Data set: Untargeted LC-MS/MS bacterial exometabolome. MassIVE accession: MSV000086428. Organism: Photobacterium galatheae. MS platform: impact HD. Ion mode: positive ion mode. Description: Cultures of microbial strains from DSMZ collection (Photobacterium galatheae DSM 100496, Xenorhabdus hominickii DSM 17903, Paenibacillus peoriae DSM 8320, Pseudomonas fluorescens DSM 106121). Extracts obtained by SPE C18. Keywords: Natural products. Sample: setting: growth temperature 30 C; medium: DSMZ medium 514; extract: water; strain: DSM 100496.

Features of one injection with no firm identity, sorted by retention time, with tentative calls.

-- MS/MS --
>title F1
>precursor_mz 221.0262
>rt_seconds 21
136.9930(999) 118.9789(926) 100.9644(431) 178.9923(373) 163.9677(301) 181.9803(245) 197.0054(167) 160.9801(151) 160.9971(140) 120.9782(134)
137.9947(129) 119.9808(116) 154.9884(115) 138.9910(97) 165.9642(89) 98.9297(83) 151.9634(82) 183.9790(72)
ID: Reads as inorganic or metal-containing ion. (p = 0.80)

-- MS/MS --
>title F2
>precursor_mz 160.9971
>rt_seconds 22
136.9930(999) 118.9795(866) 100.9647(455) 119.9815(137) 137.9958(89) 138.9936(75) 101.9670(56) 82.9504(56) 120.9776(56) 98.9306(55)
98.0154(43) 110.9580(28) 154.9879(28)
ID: Reads as inorganic or metal-containing ion. (p = 0.80)

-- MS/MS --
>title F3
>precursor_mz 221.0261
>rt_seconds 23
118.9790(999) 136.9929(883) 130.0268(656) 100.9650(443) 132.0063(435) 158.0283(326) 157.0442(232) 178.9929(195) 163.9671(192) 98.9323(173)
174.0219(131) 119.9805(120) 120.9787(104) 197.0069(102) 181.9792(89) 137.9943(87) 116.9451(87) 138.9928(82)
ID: Reads as metal adduct ion. (p = 0.59)

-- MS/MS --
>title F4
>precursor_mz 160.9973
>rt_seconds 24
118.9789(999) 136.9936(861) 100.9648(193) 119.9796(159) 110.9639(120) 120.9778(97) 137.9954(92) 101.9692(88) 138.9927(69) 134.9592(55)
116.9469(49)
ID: Reads as inorganic or metal-containing ion. (p = 0.80)

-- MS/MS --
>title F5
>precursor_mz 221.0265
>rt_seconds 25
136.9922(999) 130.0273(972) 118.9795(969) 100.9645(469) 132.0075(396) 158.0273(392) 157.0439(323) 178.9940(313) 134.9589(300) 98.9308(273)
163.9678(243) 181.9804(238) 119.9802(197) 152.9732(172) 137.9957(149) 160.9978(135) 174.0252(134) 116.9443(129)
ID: Reads as metal adduct ion. (p = 0.59)

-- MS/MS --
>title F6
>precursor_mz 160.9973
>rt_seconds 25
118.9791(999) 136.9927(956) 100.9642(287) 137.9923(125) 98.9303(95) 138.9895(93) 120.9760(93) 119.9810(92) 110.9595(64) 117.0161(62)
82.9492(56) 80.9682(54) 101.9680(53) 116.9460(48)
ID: Reads as inorganic or metal-containing ion. (p = 0.80)

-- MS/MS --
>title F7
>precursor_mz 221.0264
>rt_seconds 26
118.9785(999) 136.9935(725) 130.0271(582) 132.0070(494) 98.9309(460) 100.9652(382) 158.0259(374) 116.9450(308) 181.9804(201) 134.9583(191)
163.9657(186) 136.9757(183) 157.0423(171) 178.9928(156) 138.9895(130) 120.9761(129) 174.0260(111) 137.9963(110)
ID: Reads as metal adduct ion. (p = 0.59)

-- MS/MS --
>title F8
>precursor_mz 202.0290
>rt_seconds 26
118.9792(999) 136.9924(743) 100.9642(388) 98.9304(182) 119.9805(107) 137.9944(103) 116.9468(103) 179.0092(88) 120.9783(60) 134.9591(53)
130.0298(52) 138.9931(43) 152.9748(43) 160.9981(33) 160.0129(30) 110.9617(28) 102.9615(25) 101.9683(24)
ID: Reads as inorganic or metal-containing ion. (p = 0.80)

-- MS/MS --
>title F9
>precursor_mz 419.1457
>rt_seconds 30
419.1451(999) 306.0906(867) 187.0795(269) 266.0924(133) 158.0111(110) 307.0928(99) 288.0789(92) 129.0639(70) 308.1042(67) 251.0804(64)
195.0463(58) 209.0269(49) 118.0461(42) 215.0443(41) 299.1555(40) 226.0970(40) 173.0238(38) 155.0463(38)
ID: No confident formula. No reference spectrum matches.

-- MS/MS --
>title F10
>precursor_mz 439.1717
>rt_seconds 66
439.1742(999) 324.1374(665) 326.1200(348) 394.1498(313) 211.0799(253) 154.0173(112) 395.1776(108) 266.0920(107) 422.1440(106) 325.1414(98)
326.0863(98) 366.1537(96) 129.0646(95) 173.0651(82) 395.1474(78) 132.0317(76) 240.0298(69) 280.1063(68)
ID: Losses from the precursor: NH3 to 422.1440, CH3NO to 394.1498. No confident formula. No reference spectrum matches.

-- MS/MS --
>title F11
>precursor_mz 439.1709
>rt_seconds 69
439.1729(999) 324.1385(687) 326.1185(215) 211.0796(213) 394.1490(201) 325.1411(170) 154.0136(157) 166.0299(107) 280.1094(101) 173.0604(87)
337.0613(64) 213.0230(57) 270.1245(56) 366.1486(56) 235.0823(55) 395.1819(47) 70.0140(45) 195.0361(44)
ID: Losses from the precursor: CH3NO to 394.1490. No confident formula. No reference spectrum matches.

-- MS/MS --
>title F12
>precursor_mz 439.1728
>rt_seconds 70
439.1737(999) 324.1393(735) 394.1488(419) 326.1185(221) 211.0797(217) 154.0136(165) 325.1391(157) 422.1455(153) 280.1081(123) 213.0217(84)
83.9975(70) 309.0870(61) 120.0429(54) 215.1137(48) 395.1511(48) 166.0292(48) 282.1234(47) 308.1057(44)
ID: Losses from the precursor: NH3 to 422.1455, CH3NO to 394.1488. Candidate ion formulas, none certain: C24H27N2O4S+ (93% of fragment height). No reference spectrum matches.

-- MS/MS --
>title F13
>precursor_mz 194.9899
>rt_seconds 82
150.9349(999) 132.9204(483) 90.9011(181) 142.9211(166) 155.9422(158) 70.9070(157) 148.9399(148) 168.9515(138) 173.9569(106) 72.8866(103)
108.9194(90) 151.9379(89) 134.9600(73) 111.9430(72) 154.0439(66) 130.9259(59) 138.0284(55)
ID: Reads as inorganic or metal-containing ion. (p = 0.80)

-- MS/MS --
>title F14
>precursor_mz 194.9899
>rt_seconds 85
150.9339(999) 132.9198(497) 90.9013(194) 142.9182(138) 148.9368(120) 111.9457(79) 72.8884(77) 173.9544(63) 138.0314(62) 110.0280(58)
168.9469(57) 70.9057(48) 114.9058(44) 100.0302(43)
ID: Reads as inorganic or metal-containing ion. (p = 0.80)

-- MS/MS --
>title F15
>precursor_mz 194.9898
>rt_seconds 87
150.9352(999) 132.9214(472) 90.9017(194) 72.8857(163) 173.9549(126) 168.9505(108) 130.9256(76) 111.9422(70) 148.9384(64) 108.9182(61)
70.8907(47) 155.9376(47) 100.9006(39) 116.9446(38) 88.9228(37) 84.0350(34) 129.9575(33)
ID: Reads as inorganic or metal-containing ion. (p = 0.80)

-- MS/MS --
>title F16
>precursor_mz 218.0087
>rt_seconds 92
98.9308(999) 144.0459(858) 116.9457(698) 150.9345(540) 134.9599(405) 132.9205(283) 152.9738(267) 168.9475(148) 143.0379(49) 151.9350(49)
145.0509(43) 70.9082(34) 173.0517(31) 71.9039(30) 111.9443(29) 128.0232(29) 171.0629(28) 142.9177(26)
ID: Reads as inorganic or metal-containing ion. (p = 0.80)

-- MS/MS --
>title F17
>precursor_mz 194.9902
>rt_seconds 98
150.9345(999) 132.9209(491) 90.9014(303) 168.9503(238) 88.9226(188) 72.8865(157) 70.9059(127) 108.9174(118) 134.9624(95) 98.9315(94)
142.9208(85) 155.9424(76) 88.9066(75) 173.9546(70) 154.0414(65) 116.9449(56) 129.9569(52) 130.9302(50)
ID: Reads as inorganic or metal-containing ion. (p = 0.80)

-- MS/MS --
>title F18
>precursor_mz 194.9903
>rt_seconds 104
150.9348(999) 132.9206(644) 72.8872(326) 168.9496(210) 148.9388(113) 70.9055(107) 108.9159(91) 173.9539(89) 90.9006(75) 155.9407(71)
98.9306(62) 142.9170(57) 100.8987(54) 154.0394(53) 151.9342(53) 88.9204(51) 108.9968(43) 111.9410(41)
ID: Reads as inorganic or metal-containing ion. (p = 0.80)

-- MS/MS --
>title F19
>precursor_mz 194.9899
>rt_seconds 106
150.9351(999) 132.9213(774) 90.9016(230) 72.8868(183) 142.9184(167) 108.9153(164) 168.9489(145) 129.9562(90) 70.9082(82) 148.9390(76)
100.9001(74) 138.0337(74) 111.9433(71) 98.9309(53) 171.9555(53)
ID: Reads as inorganic or metal-containing ion. (p = 0.80)

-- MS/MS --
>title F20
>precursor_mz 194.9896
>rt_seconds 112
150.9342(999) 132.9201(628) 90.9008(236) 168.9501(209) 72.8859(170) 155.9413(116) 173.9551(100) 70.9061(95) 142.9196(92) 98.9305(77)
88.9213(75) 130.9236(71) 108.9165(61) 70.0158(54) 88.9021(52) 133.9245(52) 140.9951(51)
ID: Reads as inorganic or metal-containing ion. (p = 0.80)

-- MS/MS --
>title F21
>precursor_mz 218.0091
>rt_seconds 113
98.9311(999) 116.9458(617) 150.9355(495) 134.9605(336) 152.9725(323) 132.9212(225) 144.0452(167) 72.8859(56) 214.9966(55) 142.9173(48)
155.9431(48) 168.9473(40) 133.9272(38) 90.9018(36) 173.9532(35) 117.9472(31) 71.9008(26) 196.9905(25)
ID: Reads as inorganic or metal-containing ion. (p = 0.80)

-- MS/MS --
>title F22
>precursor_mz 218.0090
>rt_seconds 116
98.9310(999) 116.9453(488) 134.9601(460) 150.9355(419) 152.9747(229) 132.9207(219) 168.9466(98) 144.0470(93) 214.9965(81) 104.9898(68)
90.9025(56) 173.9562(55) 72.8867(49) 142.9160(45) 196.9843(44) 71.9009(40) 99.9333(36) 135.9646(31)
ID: Reads as inorganic or metal-containing ion. (p = 0.80)

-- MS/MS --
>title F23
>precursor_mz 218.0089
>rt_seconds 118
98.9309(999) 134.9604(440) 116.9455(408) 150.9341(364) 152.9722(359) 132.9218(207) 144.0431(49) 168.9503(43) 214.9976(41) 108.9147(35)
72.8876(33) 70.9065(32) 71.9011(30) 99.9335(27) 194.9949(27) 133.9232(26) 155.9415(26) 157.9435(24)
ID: Reads as inorganic or metal-containing ion. (p = 0.80)

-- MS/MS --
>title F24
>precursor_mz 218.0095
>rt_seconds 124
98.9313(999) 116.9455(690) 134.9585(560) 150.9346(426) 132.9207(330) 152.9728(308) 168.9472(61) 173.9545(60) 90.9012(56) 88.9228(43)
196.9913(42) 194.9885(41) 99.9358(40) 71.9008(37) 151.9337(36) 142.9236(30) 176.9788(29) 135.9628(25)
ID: Reads as inorganic or metal-containing ion. (p = 0.80)

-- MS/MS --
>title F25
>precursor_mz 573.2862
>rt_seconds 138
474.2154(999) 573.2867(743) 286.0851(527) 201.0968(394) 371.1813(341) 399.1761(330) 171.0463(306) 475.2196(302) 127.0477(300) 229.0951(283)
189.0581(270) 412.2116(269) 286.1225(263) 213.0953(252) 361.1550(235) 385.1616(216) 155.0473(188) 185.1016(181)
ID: No confident formula. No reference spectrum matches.
